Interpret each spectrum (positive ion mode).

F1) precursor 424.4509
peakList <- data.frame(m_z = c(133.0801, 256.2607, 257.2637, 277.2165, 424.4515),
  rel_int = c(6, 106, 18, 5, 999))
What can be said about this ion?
The ion is C28H58NO+. A better scan would help confirm this. RT = 655 s

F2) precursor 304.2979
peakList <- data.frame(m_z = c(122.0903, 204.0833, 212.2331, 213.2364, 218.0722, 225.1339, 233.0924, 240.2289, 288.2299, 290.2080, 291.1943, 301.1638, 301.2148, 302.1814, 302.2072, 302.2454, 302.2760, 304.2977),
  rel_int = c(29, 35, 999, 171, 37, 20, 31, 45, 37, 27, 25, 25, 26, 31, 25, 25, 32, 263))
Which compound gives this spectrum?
The ion is C21H38N+. A better scan would help confirm this. Some main peaks are unassigned, so the spectrum may be mixed. RT = 846 s

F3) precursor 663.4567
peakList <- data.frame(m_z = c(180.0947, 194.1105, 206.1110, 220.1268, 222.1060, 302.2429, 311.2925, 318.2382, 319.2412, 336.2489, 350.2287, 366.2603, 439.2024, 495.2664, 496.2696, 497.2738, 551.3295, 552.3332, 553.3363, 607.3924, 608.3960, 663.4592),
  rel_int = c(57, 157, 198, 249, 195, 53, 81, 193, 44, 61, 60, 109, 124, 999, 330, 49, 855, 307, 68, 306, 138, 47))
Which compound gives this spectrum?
Likely Tris(2,4-di-tert-butylphenyl)phosphate, CC(C)(C)c1ccc(OP(=O)(Oc2ccc(C(C)(C)C)cc2C(C)(C)C)Oc2ccc(C(C)(C)C)cc2C(C)(C)C)c(C(C)(C)C)c1 (C42H63O4P, [M+H]+). Class: Organic phosphoric acids and derivatives. RT = 696 s.
Annotated peaks: 663.4592 = precursor | 607.3924 = C38H56O4P+ | 551.3295 = C34H48O4P+ | 495.2664 = C30H40O4P+ | 439.2024 = C26H32O4P+
Chance of each structure for C42H63O4P [M+H]+: Tris(2,4-di-tert-butylphenyl)phosphate, CC(C)(C)c1ccc(OP(=O)(Oc2ccc(C(C)(C)C)cc2C(C)(C)C)Oc2ccc(C(C)(C)C)cc2C(C)(C)C)c(C(C)(C)C)c1: 0.79 | something else: 0.21

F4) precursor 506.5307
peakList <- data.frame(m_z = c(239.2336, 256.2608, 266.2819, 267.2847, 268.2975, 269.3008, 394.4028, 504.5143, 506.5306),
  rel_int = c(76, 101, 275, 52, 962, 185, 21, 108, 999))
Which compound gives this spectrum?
Tentative composition C34H68NO+. RT = 647 s

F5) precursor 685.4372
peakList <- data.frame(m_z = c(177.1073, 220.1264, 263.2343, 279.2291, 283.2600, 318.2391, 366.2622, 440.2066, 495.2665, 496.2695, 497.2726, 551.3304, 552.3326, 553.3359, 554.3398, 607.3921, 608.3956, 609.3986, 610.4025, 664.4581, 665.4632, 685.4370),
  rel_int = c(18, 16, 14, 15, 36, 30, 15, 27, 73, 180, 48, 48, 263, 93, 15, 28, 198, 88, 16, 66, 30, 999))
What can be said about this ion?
Tentative composition C42H63NaO4P+. This ion alone may not settle the call. RT = 705 s

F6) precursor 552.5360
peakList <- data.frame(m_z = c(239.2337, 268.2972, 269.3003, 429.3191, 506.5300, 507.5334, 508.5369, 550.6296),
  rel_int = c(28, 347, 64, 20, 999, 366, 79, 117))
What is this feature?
Ion C35H70NO3+, likely [M+H]+ of C35H69NO3; structure open. RT = 794 s.
Annotated peaks: 506.5300 = C34H68NO+

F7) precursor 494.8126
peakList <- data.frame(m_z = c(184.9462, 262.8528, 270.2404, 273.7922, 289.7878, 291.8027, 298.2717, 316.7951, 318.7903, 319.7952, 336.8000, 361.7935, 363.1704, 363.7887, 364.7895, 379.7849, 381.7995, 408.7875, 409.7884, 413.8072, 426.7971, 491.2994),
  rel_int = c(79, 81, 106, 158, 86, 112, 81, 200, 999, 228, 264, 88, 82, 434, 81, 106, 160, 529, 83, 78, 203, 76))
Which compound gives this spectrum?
Likely inorganic or metal-containing ion. RT = 853 s

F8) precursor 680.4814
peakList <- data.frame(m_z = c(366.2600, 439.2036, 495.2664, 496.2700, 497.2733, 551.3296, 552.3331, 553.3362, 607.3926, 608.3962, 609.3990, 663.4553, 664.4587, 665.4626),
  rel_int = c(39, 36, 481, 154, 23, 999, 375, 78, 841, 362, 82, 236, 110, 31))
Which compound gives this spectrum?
Likely Tris(2,4-di-tert-butylphenyl)phosphate, CC(C)(C)c1ccc(OP(=O)(Oc2ccc(C(C)(C)C)cc2C(C)(C)C)Oc2ccc(C(C)(C)C)cc2C(C)(C)C)c(C(C)(C)C)c1 (C42H63O4P, [M+NH4]+). Class: Organic phosphoric acids and derivatives. RT = 715 s.
Annotated peaks: 663.4553 = C42H64O4P+ | 607.3926 = C38H56O4P+ | 551.3296 = C34H48O4P+ | 495.2664 = C30H40O4P+
Chance of each structure for C42H63O4P [M+NH4]+: Tris(2,4-di-tert-butylphenyl)phosphate, CC(C)(C)c1ccc(OP(=O)(Oc2ccc(C(C)(C)C)cc2C(C)(C)C)Oc2ccc(C(C)(C)C)cc2C(C)(C)C)c(C(C)(C)C)c1: 0.80 | something else: 0.20

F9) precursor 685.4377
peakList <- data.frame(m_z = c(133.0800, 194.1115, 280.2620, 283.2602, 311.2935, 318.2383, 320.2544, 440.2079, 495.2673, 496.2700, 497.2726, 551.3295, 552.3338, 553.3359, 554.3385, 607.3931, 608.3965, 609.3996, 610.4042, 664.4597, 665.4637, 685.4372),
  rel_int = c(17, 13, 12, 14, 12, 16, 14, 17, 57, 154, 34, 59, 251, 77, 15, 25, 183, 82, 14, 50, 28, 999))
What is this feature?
Ion C42H63NaO4P+, likely [M+Na]+ of C42H63O4P; structure open. RT = 708 s.
Annotated peaks: 608.3965 = C36H58NaO4P+• | 552.3338 = C32H50NaO4P+• | 551.3295 = C34H48O4P+ | 496.2700 = C28H42NaO4P+• | 495.2673 = C30H40O4P+
Chance of each structure for C42H63O4P [M+Na]+: Tris(2,4-di-tert-butylphenyl)phosphate, CC(C)(C)c1ccc(OP(=O)(Oc2ccc(C(C)(C)C)cc2C(C)(C)C)Oc2ccc(C(C)(C)C)cc2C(C)(C)C)c(C(C)(C)C)c1: 0.30 | something else: 0.70

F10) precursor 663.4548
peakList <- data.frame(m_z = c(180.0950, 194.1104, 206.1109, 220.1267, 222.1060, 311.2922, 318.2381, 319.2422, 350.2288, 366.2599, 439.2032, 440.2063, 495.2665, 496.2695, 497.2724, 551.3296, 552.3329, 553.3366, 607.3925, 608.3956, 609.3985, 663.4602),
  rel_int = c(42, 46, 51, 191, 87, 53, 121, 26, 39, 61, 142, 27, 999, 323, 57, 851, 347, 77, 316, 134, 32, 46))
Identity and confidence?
Likely Tris(2,4-di-tert-butylphenyl)phosphate, CC(C)(C)c1ccc(OP(=O)(Oc2ccc(C(C)(C)C)cc2C(C)(C)C)Oc2ccc(C(C)(C)C)cc2C(C)(C)C)c(C(C)(C)C)c1 (C42H63O4P, [M+H]+). Class: Organic phosphoric acids and derivatives. RT = 703 s.
Annotated peaks: 663.4602 = precursor | 607.3925 = C38H56O4P+ | 551.3296 = C34H48O4P+ | 495.2665 = C30H40O4P+ | 439.2032 = C26H32O4P+
Chance of each structure for C42H63O4P [M+H]+: Tris(2,4-di-tert-butylphenyl)phosphate, CC(C)(C)c1ccc(OP(=O)(Oc2ccc(C(C)(C)C)cc2C(C)(C)C)Oc2ccc(C(C)(C)C)cc2C(C)(C)C)c(C(C)(C)C)c1: 0.81 | something else: 0.19

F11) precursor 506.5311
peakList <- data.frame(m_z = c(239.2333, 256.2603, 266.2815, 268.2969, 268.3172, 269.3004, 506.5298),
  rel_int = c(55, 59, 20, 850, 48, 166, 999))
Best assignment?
Tentative composition C34H68NO+. Some main peaks are unassigned, so the spectrum may be mixed. RT = 764 s

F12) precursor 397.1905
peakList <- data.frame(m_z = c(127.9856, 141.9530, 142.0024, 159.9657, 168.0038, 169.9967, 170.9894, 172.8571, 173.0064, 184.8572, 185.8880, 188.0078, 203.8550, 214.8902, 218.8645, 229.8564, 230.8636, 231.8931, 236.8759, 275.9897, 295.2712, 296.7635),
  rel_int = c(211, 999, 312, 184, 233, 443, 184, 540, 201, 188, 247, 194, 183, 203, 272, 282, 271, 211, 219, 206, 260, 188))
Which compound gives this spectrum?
Tentative composition C18H29N4O4S+. Some main peaks are unassigned, so the spectrum may be mixed. RT = 866 s

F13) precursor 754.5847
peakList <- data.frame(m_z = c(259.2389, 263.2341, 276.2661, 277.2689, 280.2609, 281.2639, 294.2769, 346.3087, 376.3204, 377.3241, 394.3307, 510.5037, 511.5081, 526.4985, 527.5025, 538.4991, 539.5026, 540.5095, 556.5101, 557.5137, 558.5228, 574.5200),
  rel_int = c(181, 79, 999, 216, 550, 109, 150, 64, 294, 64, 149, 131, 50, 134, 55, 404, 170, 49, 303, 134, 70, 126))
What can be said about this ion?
The ion is C43H80NO9+. RT = 722 s

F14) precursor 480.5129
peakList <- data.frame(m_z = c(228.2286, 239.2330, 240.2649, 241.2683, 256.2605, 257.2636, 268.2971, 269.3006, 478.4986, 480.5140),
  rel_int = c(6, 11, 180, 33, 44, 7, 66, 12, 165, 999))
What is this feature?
Tentative composition C32H66NO+. RT = 767 s

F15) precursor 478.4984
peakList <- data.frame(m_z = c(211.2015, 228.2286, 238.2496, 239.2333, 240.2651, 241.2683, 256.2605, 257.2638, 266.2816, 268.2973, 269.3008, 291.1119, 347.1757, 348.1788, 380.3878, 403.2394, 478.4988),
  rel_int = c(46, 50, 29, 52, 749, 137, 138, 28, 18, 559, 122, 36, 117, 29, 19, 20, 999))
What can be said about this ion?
Tentative composition C32H64NO+. RT = 761 s

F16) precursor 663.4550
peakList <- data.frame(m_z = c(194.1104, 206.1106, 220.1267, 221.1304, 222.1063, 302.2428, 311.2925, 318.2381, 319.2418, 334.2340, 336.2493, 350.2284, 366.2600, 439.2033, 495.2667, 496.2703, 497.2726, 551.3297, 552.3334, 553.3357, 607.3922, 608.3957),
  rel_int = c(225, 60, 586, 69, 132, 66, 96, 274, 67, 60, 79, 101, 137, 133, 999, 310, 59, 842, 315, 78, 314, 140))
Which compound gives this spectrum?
Tentatively Tris(2,4-di-tert-butylphenyl)phosphate, CC(C)(C)c1ccc(OP(=O)(Oc2ccc(C(C)(C)C)cc2C(C)(C)C)Oc2ccc(C(C)(C)C)cc2C(C)(C)C)c(C(C)(C)C)c1 or a related isomer (C42H63O4P, [M+H]+). A better scan would help confirm this. RT = 690 s.
Annotated peaks: 607.3922 = C38H56O4P+ | 551.3297 = C34H48O4P+ | 495.2667 = C30H40O4P+ | 439.2033 = C26H32O4P+
Chance of each structure for C42H63O4P [M+H]+: Tris(2,4-di-tert-butylphenyl)phosphate, CC(C)(C)c1ccc(OP(=O)(Oc2ccc(C(C)(C)C)cc2C(C)(C)C)Oc2ccc(C(C)(C)C)cc2C(C)(C)C)c(C(C)(C)C)c1: 0.38 | tris(2,6-ditert-butylphenyl) phosphate, CC(C)(C)c1cccc(C(C)(C)C)c1OP(=O)(Oc1c(C(C)(C)C)cccc1C(C)(C)C)Oc1c(C(C)(C)C)cccc1C(C)(C)C: 0.05 | tris(2,5-ditert-butylphenyl) phosphate, CC(C)(C)c1ccc(C(C)(C)C)c(OP(=O)(Oc2cc(C(C)(C)C)ccc2C(C)(C)C)Oc2cc(C(C)(C)C)ccc2C(C)(C)C)c1: 0.03 | something else: 0.54

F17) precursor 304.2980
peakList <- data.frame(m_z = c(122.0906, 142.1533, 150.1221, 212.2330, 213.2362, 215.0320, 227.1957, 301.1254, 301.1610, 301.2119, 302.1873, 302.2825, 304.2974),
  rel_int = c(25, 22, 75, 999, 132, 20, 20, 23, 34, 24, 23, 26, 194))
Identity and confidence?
Tentative composition C21H38N+. A better scan would help confirm this. Some main peaks are unassigned, so the spectrum may be mixed. RT = 840 s

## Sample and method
Organism or sample type: Aspergillus fumigatus
MS platform: impact II
Medium: AF6
Strain: CBS144.89
Title: Aspergillus fumigatus CBS144.89 in different media
MassIVE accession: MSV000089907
